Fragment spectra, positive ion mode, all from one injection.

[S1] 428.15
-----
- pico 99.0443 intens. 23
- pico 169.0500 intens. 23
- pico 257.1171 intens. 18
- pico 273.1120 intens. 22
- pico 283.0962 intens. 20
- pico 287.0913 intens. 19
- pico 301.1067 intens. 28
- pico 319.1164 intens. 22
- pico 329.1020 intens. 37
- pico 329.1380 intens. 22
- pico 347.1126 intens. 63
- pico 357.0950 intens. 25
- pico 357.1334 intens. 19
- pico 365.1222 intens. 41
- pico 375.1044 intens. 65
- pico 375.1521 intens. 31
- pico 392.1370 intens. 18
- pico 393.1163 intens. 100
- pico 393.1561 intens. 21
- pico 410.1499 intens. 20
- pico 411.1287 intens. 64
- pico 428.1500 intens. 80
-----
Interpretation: Small ions: 99.0443 C5H7O2+. RT 3.2 min.

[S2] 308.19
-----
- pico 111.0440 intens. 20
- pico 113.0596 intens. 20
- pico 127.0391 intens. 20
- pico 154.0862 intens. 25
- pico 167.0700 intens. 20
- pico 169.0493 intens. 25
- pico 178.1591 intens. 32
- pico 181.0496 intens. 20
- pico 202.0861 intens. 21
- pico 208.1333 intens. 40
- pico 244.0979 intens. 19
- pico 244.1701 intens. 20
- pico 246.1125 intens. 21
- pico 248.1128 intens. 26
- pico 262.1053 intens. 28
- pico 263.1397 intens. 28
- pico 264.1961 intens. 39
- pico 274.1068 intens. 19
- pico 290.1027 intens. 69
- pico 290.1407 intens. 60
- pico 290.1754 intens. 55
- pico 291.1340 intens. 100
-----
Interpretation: No confident match or formula. RT 3.2 min.

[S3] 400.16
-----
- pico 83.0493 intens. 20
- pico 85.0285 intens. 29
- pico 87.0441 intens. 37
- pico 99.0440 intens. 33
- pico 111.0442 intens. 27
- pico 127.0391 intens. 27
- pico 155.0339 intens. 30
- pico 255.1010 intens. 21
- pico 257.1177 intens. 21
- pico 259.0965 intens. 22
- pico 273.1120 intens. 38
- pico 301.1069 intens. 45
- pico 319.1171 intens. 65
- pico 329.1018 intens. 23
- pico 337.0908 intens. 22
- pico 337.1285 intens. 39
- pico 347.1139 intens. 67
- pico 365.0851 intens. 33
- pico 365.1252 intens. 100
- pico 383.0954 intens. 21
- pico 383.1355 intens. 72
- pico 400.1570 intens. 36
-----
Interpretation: Small ions: 155.0339 C7H7O4+, 127.0391 C6H7O3+, 111.0442 C6H7O2+, 99.0440 C5H7O2+, 87.0441 C4H7O2+, 85.0285 C4H5O2+, 83.0493 C5H7O+. RT 3.2 min.

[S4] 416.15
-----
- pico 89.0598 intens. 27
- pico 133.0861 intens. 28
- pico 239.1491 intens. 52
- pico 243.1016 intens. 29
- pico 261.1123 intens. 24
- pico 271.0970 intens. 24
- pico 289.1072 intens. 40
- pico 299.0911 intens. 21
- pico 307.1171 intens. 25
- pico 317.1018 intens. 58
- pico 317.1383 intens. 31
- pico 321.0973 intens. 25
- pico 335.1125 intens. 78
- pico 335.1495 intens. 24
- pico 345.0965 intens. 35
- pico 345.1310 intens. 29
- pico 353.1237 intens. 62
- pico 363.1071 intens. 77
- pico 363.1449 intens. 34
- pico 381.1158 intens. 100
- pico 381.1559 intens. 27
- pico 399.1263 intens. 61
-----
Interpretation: Small ions: 133.0861 C6H13O3+, 89.0598 C4H9O2+. RT 3.2 min.

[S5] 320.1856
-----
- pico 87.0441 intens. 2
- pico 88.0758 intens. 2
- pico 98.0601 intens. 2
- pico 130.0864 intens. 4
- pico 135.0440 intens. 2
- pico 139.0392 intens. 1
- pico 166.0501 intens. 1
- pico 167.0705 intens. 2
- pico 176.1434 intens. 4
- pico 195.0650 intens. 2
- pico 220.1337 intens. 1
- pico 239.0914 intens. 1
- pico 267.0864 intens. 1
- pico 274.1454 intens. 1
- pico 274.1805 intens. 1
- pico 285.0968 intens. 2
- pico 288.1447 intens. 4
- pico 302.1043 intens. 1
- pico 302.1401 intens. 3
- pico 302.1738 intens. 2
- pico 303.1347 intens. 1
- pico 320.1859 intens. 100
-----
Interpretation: Small ions: 139.0392 C7H7O3+, 130.0864 C6H12NO2+, 98.0601 C5H8NO+, 88.0758 C4H10NO+, 87.0441 C4H7O2+. RT 3.2 min.

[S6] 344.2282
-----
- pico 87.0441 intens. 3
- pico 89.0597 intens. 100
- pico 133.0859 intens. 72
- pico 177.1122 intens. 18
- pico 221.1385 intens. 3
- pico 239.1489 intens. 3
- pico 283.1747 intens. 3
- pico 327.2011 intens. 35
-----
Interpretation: Small ions: 133.0859 C6H13O3+, 89.0597 C4H9O2+. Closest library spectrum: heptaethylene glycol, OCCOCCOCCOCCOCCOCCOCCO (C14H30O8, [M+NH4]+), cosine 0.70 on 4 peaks; too weak to name it. RT 3.2 min.

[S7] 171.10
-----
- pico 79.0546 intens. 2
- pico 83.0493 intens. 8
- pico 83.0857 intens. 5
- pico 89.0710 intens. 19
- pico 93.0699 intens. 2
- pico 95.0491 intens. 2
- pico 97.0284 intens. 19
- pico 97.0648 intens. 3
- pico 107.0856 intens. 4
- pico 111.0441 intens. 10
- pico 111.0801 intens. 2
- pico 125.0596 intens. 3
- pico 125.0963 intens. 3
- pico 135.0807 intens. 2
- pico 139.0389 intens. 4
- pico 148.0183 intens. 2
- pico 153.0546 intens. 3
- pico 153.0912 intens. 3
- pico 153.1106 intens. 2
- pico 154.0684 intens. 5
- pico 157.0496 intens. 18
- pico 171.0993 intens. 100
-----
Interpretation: Small ions: 125.0963 C8H13O+, 125.0596 C7H9O2+, 111.0801 C7H11O+, 111.0441 C6H7O2+, 107.0856 C8H11+, 97.0648 C6H9O+, 97.0284 C5H5O2+, 95.0491 C6H7O+, 93.0699 C7H9+, 83.0857 C6H11+, 83.0493 C5H7O+, 79.0546 C6H7+. RT 3.3 min.

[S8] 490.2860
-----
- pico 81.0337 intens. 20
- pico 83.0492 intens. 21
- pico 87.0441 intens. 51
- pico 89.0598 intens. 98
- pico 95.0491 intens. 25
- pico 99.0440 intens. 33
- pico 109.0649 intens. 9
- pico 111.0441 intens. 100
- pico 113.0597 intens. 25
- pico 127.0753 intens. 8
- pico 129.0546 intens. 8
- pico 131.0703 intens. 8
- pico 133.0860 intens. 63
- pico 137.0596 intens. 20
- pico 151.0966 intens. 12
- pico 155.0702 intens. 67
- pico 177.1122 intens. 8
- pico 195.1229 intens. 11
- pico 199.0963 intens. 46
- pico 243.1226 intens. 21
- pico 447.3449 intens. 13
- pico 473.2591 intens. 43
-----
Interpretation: Small ions: 155.0702 C8H11O3+, 151.0966 C6H15O4+, 133.0860 C6H13O3+, 131.0703 C6H11O3+, 129.0546 C6H9O3+, 127.0753 C7H11O2+, 113.0597 C6H9O2+, 111.0441 C6H7O2+, 109.0649 C7H9O+, 99.0440 C5H7O2+, 95.0491 C6H7O+, 89.0598 C4H9O2+, 87.0441 C4H7O2+, 83.0492 C5H7O+, 81.0337 C5H5O+. RT 3.3 min.

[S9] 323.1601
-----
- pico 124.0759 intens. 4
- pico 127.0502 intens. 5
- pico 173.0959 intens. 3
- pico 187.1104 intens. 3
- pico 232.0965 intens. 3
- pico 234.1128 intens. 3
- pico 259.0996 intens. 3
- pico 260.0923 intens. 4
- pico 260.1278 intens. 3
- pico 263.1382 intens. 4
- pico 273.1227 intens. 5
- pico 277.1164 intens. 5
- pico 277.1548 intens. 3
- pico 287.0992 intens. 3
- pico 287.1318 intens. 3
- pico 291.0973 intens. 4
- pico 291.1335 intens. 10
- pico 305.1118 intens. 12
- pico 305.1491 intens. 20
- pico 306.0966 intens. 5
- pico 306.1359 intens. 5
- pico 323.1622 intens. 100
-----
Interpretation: Small ions: 127.0502 C5H7N2O2+, 124.0759 C7H10NO+. RT 3.3 min.

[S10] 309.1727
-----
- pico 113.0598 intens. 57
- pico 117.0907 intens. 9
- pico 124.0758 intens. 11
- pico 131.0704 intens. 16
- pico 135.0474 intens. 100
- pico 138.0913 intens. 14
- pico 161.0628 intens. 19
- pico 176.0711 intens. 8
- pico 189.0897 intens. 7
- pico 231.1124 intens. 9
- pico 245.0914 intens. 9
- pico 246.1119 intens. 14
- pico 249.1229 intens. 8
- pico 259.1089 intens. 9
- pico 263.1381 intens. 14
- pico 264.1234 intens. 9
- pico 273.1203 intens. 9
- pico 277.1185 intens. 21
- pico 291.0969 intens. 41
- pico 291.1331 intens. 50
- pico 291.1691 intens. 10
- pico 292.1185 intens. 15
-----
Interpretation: Small ions: 138.0913 C8H12NO+, 131.0704 C6H11O3+, 124.0758 C7H10NO+, 117.0907 C6H13O2+. RT 3.3 min.

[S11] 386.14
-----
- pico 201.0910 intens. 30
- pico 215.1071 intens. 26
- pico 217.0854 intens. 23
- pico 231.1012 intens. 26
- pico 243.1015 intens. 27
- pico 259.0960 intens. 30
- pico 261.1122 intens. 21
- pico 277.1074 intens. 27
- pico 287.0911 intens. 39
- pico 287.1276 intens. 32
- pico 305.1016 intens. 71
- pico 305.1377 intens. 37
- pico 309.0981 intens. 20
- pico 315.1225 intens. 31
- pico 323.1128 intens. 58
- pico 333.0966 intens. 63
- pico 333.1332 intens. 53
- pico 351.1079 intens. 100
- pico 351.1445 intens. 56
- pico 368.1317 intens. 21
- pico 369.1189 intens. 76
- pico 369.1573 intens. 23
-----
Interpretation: No confident match or formula. RT 3.3 min.

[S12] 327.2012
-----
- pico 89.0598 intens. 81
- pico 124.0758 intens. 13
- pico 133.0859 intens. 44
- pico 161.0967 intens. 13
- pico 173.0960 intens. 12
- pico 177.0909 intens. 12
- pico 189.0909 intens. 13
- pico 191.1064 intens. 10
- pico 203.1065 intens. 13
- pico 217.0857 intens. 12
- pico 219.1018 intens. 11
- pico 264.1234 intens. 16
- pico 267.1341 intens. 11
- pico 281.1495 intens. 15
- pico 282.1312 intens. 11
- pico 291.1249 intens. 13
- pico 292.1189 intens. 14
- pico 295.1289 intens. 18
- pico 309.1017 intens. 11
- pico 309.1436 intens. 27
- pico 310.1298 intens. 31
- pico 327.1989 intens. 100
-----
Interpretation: Small ions: 133.0859 C6H13O3+, 124.0758 C7H10NO+, 89.0598 C4H9O2+. RT 3.3 min.

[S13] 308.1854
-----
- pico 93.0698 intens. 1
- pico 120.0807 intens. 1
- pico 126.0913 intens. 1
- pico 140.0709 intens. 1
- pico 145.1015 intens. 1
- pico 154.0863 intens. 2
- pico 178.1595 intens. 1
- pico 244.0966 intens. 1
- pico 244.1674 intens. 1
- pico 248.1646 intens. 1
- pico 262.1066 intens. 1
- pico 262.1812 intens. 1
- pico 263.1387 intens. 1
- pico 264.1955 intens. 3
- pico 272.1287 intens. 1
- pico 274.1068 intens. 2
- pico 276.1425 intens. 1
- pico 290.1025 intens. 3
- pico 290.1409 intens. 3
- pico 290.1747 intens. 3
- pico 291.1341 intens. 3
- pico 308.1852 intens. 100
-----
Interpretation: Small ions: 154.0863 C8H12NO2+, 145.1015 C11H13+, 140.0709 C7H10NO2+, 126.0913 C7H12NO+, 120.0807 C8H10N+, 93.0698 C7H9+. RT 3.3 min.

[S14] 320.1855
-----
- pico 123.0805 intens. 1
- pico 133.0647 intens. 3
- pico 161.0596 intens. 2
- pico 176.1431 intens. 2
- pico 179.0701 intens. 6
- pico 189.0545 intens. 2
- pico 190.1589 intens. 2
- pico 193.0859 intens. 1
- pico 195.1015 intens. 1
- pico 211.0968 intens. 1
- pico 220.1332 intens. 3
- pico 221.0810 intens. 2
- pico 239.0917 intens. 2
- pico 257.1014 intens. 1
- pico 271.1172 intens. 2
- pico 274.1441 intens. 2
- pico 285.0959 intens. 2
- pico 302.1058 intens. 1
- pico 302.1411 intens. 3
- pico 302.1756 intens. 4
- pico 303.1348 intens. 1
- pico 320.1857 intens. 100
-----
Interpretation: Small ions: 123.0805 C8H11O+. RT 3.3 min.

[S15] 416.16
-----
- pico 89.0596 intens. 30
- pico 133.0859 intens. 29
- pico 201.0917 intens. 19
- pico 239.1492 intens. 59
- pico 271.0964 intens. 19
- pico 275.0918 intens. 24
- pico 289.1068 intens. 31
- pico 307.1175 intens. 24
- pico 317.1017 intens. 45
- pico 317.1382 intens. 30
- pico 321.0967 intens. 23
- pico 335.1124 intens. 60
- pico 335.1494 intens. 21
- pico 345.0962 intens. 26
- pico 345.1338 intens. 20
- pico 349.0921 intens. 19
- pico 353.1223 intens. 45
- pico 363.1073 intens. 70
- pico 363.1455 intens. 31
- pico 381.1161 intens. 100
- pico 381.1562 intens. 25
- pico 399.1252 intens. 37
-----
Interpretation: Small ions: 133.0859 C6H13O3+, 89.0596 C4H9O2+. RT 3.4 min.

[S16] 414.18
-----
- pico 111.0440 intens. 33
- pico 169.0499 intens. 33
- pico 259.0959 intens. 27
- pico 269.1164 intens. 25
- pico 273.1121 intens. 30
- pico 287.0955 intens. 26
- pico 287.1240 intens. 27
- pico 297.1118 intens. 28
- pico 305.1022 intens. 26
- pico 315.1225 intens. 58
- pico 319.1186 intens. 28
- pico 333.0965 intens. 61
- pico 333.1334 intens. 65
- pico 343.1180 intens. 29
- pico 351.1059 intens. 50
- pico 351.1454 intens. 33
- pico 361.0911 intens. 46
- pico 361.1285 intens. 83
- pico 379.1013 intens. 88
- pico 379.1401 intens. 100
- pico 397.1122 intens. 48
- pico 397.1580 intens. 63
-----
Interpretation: Reads as metal adduct ion. Estimated probability 0.75. RT 3.4 min.

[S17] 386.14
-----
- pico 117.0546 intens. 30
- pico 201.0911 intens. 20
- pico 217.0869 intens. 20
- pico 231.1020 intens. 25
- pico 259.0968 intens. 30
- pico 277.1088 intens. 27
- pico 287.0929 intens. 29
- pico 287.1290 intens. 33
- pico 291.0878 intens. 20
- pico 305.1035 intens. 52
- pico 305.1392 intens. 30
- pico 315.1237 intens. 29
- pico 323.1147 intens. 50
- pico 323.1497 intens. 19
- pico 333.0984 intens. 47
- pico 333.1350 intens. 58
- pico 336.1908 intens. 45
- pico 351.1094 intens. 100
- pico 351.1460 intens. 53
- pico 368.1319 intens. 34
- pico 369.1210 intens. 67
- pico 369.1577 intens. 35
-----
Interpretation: Small ions: 117.0546 C5H9O3+. RT 3.4 min.

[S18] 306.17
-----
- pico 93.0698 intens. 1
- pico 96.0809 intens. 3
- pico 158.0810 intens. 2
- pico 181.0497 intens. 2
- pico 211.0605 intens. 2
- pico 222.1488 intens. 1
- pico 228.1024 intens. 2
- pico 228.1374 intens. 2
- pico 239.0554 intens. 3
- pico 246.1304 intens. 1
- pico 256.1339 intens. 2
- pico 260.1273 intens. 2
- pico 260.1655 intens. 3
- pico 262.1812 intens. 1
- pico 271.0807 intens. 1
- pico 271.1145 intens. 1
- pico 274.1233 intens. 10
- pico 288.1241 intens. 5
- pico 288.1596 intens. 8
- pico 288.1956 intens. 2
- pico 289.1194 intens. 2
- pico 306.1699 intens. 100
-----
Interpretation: Small ions: 158.0810 C7H12NO3+, 96.0809 C6H10N+, 93.0698 C7H9+. RT 3.4 min.

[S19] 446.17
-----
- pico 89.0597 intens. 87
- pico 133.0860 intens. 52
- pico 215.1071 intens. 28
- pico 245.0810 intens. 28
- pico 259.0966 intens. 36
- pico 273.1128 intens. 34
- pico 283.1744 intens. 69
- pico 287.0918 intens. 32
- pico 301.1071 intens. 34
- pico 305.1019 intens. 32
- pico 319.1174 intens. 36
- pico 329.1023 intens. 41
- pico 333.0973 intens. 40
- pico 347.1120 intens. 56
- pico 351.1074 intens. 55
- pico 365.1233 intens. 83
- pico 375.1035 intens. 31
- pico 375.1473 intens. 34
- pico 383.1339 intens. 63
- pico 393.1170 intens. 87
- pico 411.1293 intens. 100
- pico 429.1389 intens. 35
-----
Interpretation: Small ions: 133.0860 C6H13O3+, 89.0597 C4H9O2+. RT 3.5 min.

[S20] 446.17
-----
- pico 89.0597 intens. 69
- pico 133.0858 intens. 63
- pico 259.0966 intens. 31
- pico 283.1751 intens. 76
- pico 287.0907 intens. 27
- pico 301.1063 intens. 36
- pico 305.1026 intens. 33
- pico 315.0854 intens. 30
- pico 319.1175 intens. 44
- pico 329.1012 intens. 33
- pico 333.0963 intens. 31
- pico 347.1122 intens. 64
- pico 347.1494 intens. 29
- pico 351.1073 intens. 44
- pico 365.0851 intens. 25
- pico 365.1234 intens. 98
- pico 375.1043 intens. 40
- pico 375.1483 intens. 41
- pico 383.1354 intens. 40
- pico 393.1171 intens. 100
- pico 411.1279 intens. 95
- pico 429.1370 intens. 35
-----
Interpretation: Small ions: 133.0858 C6H13O3+, 89.0597 C4H9O2+. RT 3.5 min.

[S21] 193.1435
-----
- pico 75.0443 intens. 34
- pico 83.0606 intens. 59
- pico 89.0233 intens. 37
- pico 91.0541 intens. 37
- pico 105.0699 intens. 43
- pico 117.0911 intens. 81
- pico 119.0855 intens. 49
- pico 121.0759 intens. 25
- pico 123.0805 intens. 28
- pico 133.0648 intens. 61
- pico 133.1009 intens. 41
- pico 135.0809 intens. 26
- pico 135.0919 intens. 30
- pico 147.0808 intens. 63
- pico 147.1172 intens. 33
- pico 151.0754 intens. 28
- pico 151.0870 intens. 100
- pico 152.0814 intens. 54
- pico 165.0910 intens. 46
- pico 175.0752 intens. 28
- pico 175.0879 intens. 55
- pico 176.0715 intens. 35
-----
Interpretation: Small ions: 135.0919 C8H11N2+, 121.0759 C7H9N2+, 117.0911 C6H13O2+, 83.0606 C4H7N2+, 75.0443 C3H7O2+. RT 3.5 min.

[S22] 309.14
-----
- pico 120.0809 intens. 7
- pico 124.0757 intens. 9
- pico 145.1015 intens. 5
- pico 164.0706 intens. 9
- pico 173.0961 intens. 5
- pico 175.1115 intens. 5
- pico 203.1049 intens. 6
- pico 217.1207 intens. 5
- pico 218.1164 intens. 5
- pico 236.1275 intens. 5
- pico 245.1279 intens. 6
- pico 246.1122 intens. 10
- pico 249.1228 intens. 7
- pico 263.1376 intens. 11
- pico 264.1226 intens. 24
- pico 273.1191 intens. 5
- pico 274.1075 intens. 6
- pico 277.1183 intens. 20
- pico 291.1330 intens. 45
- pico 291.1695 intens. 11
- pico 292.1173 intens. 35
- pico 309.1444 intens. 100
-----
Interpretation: Reads as calcium adduct ion (CaC10H27N3O3S+). Estimated probability 0.53. RT 3.5 min.

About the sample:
Source given for the study: environmental samples
MS platform: Q Exactive
Study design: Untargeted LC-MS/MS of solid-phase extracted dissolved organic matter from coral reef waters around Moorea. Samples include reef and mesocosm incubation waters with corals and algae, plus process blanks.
Setting: coral reef, Moorea
Extract: solid-phase extraction (PPL)
Material: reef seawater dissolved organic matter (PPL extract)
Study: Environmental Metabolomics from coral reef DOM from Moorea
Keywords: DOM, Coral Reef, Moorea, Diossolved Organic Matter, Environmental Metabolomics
